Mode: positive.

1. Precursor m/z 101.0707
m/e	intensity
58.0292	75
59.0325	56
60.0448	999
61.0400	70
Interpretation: Tentative formulas, best first: C4H9N2O+ (score 0.67, explains 72%). The first would be C4H8N2O as [M+H]+. Assuming C4H9N2O+: fragments: 60.0448 C2H6NO+, 58.0292 C2H4NO+. The spectrum may be mixed. Retention time: 28.7 min. CE 53.

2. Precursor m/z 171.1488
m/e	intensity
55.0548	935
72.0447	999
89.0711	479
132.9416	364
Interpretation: Likely formula C9H18N2O ([M+H]+, ion C9H19N2O+). Likely class: Organic carbonic acids and derivatives. Retention time: 28.9 min. CE 53.
Peaks:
m/z 89.0711 C3H9N2O+
m/z 72.0447 C3H6NO+
m/z 55.0548 C4H7+
Ranked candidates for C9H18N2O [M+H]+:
28% 3-Cyclohexyl-1,1-dimethylurea, CN(C)C(=O)NC1CCCCC1
7% 1-Cyclohexyl-3-ethylurea, CCNC(=O)NC1CCCCC1
65% other

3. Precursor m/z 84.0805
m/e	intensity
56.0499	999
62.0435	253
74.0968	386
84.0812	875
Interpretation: Likely formula C5H9N ([M+H]+, ion C5H10N+). The spectrum may be mixed. Retention time: 28.8 min. CE 53.
Peaks:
m/z 84.0812 C5H10N+ precursor
m/z 56.0499 C3H6N+
Ranked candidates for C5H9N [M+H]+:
33% Pentanenitrile, CCCCC#N
5% 2-Methylbutyronitrile, CCC(C)C#N
4% 1-methyl-1-azaspiro[2.2]pentane, CN1CC12CC2
58% other

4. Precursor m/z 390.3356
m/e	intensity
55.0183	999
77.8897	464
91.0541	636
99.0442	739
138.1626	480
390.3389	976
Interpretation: Ion formula probably C25H44NO2+. Retention time: 28.7 min. CE 53.
Peaks:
m/z 390.3389 C25H44NO2+ precursor
m/z 99.0442 C5H7O2+
m/z 91.0541 C7H7+
m/z 55.0183 C3H3O+
Ranked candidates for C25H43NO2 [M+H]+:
5% N-benzyl-12-hydroxyoctadecanamide, CCCCCCC(O)CCCCCCCCCCC(=O)NCc1ccccc1
4% 2-amino-1-phenylmethoxyoctadec-4-en-3-ol, CCCCCCCCCCCCCC=CC(O)C(N)COCc1ccccc1
3% CCCCCC(O)CCCCCCCCCCCC(=O)NCc1ccccc1 (in silico)
88% other

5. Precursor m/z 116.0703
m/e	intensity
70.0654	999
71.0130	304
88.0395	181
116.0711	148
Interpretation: Tentatively Proline, O=C(O)C1CCCN1 (C5H9NO2, [M+H]+). Likely class: Carboxylic acids and derivatives. Retention time: 28.8 min. CE 53.
Peaks:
m/z 116.0711 C5H10NO2+ precursor
m/z 88.0395 C3H6NO2+
m/z 71.0130 C3H3O2+
m/z 70.0654 C4H8N+
Ranked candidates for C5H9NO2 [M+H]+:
59% Proline, O=C(O)C1CCCN1
41% other

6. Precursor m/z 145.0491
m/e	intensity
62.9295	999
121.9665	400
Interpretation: Ion formula probably C6H9O4+. Some main peaks are unassigned, so the spectrum may be mixed. The spectrum may be mixed. Retention time: 28.8 min. CE 53.

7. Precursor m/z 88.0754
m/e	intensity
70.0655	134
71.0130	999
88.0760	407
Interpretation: Likely formula C4H9NO ([M+H]+, ion C4H10NO+). Some main peaks are unassigned, so the spectrum may be mixed. The spectrum may be mixed. Retention time: 28.9 min. CE 53.

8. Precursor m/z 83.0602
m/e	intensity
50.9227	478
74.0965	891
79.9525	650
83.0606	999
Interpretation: Ion formula probably C4H7N2+. Some main peaks are unassigned, so the spectrum may be mixed. Retention time: 28.8 min. CE 53.

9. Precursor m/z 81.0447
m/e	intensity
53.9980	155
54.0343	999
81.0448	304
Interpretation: Likely formula C4H4N2 ([M+H]+, ion C4H5N2+). Retention time: 28.8 min. CE 53.
Peaks:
m/z 81.0448 C4H5N2+ precursor
m/z 54.0343 C3H4N+
Ranked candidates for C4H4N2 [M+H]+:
41% Pyrimidine, c1cncnc1
26% Pyrazine, c1cnccn1
8% Pyridazine, c1ccnnc1
25% other

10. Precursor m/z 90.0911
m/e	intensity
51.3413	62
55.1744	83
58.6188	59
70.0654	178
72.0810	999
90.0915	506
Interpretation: [M+H]+ of C4H11NO; a weak lead is Dimethylethanolamine, CN(C)CCO or something close to it. Likely class: Organonitrogen compounds. The spectrum may be mixed. Retention time: 28.9 min. CE 53.
Peaks:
m/z 90.0915 C4H12NO+ precursor
m/z 72.0810 C4H10N+
Ranked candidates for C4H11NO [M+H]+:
45% Dimethylethanolamine, CN(C)CCO
55% other

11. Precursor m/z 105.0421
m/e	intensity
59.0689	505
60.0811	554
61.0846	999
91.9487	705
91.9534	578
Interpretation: The ion is C4H6N2Na+. Another ion of the same compound would help confirm this. Some main peaks are unassigned, so the spectrum may be mixed. Retention time: 28.7 min. CE 53.

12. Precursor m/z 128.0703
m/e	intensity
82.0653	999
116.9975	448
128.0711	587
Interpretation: The ion is C6H10NO2+. A better scan would help confirm this. Retention time: 28.8 min. CE 53.
Peaks:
m/z 128.0711 C6H10NO2+ precursor
m/z 82.0653 C5H8N+
Ranked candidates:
28% O=C(O)C1=NCCCC1 as [M+H]+
6% Isoguvacine, O=C(O)C1=CCNCC1 as [M+H]+
4% O=C(O)C1CCC(O)CN1 as [M+H-H2O]+
4% 4-Methylene-proline, C=C1CNC(C(=O)O)C1 as [M+H]+
58% other

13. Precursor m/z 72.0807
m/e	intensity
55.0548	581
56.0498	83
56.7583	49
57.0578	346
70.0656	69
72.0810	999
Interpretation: The ion is C4H10N+. Retention time: 28.8 min. CE 53.
Peaks:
m/z 72.0810 C4H10N+ precursor
m/z 56.0498 C3H6N+
m/z 55.0548 C4H7+

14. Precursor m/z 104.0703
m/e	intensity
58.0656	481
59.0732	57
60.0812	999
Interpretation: Likely formula C4H9NO2 ([M+H]+, ion C4H10NO2+). The spectrum may be mixed. Retention time: 28.8 min. CE 53.
Peaks:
m/z 60.0812 C3H10N+
m/z 58.0656 C3H8N+

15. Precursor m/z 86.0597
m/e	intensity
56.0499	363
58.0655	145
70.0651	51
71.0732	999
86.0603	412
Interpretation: Likely formula C4H7NO ([M+H]+, ion C4H8NO+). The spectrum may be mixed. Retention time: 28.8 min. CE 53.

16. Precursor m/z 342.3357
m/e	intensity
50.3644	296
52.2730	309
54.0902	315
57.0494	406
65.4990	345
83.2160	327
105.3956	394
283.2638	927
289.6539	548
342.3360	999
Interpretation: The ion is C21H44NO2+. A better scan would help confirm this. Some main peaks are unassigned, so the spectrum may be mixed. Retention time: 28.9 min. CE 53.

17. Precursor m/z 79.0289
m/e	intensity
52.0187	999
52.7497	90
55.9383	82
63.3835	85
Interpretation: The ion is C4H3N2+. A better scan would help confirm this. Retention time: 28.8 min. CE 53.
Peaks:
m/z 52.0187 C3H2N+
Ranked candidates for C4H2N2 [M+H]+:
10% fumaronitrile, N#CC=CC#N
90% other

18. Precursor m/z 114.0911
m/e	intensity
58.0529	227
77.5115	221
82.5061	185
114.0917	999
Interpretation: Ion formula probably C6H12NO+. A better scan would help confirm this. The spectrum may be mixed. Retention time: 28.8 min. CE 53.

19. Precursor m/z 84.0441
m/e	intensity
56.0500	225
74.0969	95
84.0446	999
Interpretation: Likely formula C4H5NO ([M+H]+, ion C4H6NO+). The spectrum may be mixed. Retention time: 28.9 min. CE 53.
Peaks:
m/z 84.0446 C4H6NO+ precursor
m/z 56.0500 C3H6N+

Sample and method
Organism or sample type: Rattus norvegicus
Acquired on: Thermo Q Exactive Orbitrap
Sample: material: serum; treatment: vehicle (saline); time: 3 weeks treatment; health: chronic social isolation (depression model); group: Chronic social isolation; chromatography: HILIC; SeQuant ZIC-HILIC (150 x 2.1mm,5um)
Dataset: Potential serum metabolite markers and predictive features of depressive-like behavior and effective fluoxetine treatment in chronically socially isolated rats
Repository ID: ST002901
